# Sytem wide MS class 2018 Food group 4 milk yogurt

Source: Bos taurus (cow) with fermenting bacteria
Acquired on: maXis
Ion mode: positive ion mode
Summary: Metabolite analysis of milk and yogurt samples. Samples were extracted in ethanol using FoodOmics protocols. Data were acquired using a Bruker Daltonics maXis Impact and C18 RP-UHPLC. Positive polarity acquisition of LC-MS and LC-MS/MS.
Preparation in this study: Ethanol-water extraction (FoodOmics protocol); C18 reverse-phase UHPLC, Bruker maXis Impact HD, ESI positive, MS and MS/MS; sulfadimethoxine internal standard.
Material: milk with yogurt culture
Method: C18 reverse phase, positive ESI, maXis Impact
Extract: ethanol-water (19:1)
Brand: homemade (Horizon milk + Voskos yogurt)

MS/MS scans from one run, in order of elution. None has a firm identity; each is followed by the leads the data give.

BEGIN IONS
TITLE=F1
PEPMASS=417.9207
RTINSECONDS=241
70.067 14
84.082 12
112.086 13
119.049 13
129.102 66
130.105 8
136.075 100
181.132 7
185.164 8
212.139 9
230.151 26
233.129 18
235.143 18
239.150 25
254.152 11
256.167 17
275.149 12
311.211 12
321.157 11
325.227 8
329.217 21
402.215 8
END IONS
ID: Low-mass fragments fit 129.102 C6H13N2O+.

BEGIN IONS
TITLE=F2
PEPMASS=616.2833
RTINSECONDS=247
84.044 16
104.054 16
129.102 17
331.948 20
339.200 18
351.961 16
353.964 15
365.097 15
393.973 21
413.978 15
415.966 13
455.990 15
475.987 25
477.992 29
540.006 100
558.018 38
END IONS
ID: Low-mass fragments fit 129.102 C6H13N2O+, 84.044 C4H6NO+.

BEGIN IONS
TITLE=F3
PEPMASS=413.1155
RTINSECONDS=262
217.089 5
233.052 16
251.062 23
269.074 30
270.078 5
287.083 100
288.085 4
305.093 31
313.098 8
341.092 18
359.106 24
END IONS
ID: Precursor loses C6H10O5 to 251.062, C6H12O6 to 233.052.

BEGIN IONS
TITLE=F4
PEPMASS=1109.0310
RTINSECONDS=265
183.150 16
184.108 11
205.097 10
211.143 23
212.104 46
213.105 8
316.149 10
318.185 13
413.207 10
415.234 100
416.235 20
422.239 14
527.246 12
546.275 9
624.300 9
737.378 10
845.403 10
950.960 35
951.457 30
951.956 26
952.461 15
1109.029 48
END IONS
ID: No annotation.

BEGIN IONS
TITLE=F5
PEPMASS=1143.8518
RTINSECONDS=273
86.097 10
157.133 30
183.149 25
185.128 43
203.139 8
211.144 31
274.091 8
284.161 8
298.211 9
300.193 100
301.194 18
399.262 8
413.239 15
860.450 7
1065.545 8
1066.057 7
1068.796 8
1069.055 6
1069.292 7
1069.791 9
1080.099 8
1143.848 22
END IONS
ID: Low-mass fragments fit 86.097 C5H12N+.

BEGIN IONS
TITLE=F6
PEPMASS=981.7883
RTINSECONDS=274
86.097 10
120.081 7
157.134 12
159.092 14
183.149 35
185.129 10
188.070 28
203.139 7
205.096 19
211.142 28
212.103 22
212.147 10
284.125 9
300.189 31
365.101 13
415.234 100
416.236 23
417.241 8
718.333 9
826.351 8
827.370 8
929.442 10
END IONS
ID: Low-mass fragments fit 159.092 C10H11N2+, 157.134 C8H17N2O+, 120.081 C8H10N+.

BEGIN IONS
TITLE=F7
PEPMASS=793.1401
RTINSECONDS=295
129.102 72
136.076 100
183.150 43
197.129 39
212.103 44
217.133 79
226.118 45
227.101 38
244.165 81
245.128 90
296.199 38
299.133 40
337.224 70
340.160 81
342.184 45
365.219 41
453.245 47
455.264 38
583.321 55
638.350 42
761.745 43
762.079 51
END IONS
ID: Low-mass fragments fit 136.076 C8H10NO+, 129.102 C6H13N2O+.

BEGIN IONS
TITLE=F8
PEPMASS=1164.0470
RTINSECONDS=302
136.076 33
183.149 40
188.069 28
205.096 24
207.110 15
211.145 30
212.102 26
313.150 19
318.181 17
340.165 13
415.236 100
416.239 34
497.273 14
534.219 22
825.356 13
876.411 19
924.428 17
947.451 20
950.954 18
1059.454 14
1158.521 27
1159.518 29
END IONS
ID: Low-mass fragments fit 136.076 C8H10NO+.

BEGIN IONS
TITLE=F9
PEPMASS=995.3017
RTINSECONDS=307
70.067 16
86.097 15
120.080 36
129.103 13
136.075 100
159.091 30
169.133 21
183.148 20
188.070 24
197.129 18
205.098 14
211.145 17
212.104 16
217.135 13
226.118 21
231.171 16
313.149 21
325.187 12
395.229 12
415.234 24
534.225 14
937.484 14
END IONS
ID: Low-mass fragments fit 159.091 C10H11N2+, 129.103 C6H13N2O+, 120.080 C8H10N+, 86.097 C5H12N+.

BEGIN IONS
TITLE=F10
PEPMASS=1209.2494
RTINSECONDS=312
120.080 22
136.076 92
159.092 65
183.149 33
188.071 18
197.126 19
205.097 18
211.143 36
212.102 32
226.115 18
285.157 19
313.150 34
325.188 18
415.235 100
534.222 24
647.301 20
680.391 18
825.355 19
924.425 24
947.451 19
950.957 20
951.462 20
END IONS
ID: Low-mass fragments fit 159.092 C10H11N2+, 136.076 C8H10NO+, 120.080 C8H10N+.

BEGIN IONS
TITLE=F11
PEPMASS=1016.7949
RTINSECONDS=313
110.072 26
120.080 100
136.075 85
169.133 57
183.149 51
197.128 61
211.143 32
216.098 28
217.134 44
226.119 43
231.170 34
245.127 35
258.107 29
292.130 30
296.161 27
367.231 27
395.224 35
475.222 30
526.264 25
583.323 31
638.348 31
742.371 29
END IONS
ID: Low-mass fragments fit 169.133 C9H17N2O+, 120.080 C8H10N+.

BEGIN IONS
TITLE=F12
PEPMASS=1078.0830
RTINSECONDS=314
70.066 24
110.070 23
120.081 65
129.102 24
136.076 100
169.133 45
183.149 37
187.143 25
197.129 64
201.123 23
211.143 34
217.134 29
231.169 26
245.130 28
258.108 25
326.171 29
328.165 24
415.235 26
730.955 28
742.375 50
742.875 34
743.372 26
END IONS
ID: Low-mass fragments fit 136.076 C8H10NO+, 120.081 C8H10N+.

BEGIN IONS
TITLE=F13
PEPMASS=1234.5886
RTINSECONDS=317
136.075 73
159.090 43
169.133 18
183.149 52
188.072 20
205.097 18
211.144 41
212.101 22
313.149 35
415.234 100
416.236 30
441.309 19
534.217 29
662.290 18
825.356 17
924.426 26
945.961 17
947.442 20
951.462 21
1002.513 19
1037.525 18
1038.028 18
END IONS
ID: No annotation.

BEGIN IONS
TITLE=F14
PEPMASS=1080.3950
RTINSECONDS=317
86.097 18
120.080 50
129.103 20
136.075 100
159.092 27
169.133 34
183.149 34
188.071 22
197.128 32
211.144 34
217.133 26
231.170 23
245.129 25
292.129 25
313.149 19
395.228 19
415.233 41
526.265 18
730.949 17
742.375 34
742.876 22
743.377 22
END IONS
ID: Low-mass fragments fit 159.092 C10H11N2+, 129.103 C6H13N2O+, 120.080 C8H10N+, 86.097 C5H12N+.

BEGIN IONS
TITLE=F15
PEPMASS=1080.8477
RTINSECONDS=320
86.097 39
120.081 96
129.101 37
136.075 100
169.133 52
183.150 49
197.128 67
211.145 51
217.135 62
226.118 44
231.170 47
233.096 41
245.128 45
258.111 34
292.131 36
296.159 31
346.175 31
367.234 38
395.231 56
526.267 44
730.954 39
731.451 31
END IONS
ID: Low-mass fragments fit 169.133 C9H17N2O+, 120.081 C8H10N+.
